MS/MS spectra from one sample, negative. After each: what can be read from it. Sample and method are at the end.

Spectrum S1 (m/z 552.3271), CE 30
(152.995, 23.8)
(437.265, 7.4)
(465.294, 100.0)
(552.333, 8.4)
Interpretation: Best ion formula, uncertain: C26H51NO9P-. This scan alone may not settle the call. Elutes at 3.8 min.

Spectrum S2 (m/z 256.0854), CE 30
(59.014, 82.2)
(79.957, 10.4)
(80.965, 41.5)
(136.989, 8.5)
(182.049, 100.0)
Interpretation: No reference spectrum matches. Tentative formulas, best first: C8H18NO6S- (100% of fragment height). Top candidate: [M-H]- of C8H19NO6S. If C8H18NO6S-: main product ions: 182.049 C5H12NO4S-, 80.965 HO3S-, 59.014 C2H3O2-. Elutes at 3.8 min.

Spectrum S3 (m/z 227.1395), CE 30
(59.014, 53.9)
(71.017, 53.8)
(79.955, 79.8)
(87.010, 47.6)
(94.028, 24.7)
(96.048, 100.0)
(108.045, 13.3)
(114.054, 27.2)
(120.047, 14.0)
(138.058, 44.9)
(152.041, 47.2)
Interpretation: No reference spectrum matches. Formula: undetermined. Low-mass fragments fit 87.010 C3H3O3-, 59.014 C2H3O2-. The spectrum may be mixed. Elutes at 3.9 min.

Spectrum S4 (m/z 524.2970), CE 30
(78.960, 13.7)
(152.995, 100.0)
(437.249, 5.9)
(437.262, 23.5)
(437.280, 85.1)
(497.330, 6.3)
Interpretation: Probably LPS 18:0, C24H48NO9P, as [M-H]-. This scan alone may not settle the call. Estimated probability 0.76. Elutes at 3.7 min.
Assigned peaks: 152.995: C3H6O5P-; 78.960: O3P-

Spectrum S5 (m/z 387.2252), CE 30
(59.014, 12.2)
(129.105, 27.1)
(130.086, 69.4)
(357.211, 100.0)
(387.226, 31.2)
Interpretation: Best ion formula, uncertain: C17H31N4O6-. Estimated probability 0.56. Elutes at 3.8 min.
Assigned peaks: 387.226: C17H31N4O6- precursor; 357.211: C16H29N4O5- (loss of CH2O); 129.105: C6H13N2O-; 59.014: C2H3O2-

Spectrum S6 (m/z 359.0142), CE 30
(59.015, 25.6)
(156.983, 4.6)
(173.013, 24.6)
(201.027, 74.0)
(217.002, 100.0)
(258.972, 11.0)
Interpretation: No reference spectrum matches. Tentative formulas, best first: C6H17O13P2- (97% of fragment height). If C6H17O13P2-: peaks explained: 217.002 C4H11O6P2-, 201.027 C4H9O9-, 173.013 C3H11O4P2-, 156.983 C2H7O4P2-, 59.015 C2H3O2-. Elutes at 4.1 min.

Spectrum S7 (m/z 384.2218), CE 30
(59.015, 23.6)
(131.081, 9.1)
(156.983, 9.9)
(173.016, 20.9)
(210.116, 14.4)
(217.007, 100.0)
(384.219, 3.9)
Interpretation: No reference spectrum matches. Formula: undetermined. Low-mass fragments fit 131.081 C5H11N2O2-, 59.015 C2H3O2-. Elutes at 3.8 min.

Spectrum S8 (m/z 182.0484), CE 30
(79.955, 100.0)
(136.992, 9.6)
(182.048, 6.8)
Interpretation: Ion formula C5H12NO4S-; adduct and structure open. This scan alone may not settle the call. Much of the strong signal is not assigned to this ion. Elutes at 3.8 min.

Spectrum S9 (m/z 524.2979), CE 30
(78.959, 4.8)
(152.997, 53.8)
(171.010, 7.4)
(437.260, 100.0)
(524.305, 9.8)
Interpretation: Probably LPS 18:0, C24H48NO9P, as [M-H]-. Elutes at 3.8 min.

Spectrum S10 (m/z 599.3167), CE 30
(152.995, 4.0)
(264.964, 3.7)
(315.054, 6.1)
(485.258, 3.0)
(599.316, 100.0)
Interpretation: Best ion formula, uncertain: C27H52O12P-. Elutes at 3.8 min.

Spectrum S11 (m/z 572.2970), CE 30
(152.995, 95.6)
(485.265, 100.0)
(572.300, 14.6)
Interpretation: A weak lead: LPS 22:4, C28H48NO9P, [M-H]-. Estimated probability 0.55. Elutes at 3.7 min.
Assigned peaks: 572.300: C28H47NO9P- precursor; 485.265: C25H42O7P- (loss of C3H5NO2); 152.995: C3H6O5P-

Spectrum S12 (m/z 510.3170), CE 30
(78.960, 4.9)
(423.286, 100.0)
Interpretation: Probably LPS O-18:0, C24H50NO8P, as [M-H]-. Estimated probability 0.72. Elutes at 3.9 min.
Assigned peaks: 423.286: C21H44O6P- (loss of C3H5NO2); 78.960: O3P-

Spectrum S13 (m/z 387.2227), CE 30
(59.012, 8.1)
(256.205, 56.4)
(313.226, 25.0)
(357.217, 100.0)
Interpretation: Best ion formula, uncertain: C17H31N4O6-. This scan alone may not settle the call. Estimated probability 0.83. Elutes at 3.8 min.
Assigned peaks: 357.217: C16H29N4O5- (loss of CH2O); 313.226: C15H29N4O3- (loss of C2H2O3)

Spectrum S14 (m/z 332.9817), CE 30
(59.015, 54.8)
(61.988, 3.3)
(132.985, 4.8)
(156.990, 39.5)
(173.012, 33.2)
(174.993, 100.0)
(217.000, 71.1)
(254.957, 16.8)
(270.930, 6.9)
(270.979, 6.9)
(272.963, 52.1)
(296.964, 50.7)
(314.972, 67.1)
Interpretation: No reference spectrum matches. Formula: undetermined. Precursor loses H2O to 314.972, C2H4O2 to 272.963. Low-mass fragments fit 59.015 C2H3O2-. Elutes at 4.1 min.

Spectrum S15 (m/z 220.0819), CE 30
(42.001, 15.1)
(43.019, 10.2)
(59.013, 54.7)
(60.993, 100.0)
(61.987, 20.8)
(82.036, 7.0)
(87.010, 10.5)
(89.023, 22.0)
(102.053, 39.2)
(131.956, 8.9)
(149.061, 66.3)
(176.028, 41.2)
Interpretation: Best ion formula, uncertain: C8H14NO6-. Estimated probability 0.86. Elutes at 4.1 min.
Assigned peaks: 87.010: C3H3O3-; 60.993: CHO3-; 59.013: C2H3O2-; 43.019: C2H3O-

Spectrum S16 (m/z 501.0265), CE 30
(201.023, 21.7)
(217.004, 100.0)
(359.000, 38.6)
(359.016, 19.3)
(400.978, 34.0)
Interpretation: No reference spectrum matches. Tentative formulas, best first: C15H18O17P- (100% of fragment height). Elutes at 4.1 min.

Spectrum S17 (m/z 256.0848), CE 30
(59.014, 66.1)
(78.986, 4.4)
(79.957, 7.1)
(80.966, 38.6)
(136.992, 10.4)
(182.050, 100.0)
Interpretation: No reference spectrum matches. Tentative formulas, best first: C8H18NO6S- (94% of fragment height). Top candidate: [M-H]- of C8H19NO6S. If C8H18NO6S-: peaks explained: 182.050 C5H12NO4S-, 136.992 C3H5O4S-, 80.966 HO3S-, 78.986 CH3O2S-, 59.014 C2H3O2-. Elutes at 3.9 min.

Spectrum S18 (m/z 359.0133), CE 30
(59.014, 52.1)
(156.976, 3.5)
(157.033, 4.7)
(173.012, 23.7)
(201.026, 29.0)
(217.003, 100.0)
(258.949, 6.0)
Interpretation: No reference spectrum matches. Tentative formulas, best first: C11H11N4O6S2- (97% of fragment height). Low-mass fragments fit 59.014 C2H3O2-. Elutes at 4.1 min.

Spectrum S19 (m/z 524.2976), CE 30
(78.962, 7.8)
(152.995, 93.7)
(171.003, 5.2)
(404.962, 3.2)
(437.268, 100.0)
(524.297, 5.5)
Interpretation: A weak lead: LPS 18:0, C24H48NO9P, [M-H]-. Estimated probability 0.55. Elutes at 3.7 min.
Assigned peaks: 524.297: C24H47NO9P- precursor; 437.268: C21H42O7P- (loss of C3H5NO2); 152.995: C3H6O5P-

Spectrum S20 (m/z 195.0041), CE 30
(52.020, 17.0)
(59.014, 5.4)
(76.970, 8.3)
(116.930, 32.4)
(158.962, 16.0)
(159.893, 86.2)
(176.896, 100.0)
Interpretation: Likely inorganic or metal-containing ion. Estimated probability 0.80. Elutes at 4.0 min.

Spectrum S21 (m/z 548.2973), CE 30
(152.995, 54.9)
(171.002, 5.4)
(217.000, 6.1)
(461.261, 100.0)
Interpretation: Best ion formula, uncertain: C26H47NO9P-. Elutes at 3.8 min.

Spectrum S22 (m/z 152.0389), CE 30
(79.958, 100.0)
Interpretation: Best ion formula, uncertain: C5H4N5O-. The selected precursor is its M+2 isotope peak. Elutes at 3.8 min.

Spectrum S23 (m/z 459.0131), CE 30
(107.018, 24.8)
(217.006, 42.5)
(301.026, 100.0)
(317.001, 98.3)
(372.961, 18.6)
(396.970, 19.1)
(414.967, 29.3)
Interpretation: Likely inorganic or metal-containing ion. This scan alone may not settle the call. Estimated probability 0.78. Elutes at 4.0 min.

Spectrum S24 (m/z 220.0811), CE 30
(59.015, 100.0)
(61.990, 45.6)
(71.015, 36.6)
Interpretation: Best ion formula, uncertain: C8H14NO6-. This scan alone may not settle the call. Much of the strong signal is not assigned to this ion. Elutes at 4.1 min.

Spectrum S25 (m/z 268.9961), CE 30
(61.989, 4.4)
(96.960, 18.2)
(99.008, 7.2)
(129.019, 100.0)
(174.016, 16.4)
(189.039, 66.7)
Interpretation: C7H9O9S-; most likely C7H10O9S as [M-H]-. No structure assigned. Estimated probability 0.74. Elutes at 4.0 min.
Ranked candidates for C7H10O9S [M-H]-: COC1=C(OS(=O)(=O)O)C(=O)OC1C(O)CO (in silico) (13%); COC1=C(OS(=O)(=O)O)C(C(O)CO)OC1=O (in silico) (8%); other (79%)
Assigned peaks: 189.039: C7H9O6- (loss of SO3); 129.019: C5H5O4-; 99.008: C4H3O3-; 96.960: HO4S-

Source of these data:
Mass spectrometer: ABI Sciex 6600 TripleTOF
Preparation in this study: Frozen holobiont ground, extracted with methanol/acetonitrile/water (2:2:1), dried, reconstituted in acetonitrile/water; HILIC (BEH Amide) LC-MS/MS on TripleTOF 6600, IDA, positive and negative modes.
Run type: pooled QC
Method: HILIC, negative mode
This injection: chromatography: HILIC; ACQUITY UPLC BEH Amide (100 x 2.1mm,1.7um); sample source: holobiont; material: Holobiont
Study: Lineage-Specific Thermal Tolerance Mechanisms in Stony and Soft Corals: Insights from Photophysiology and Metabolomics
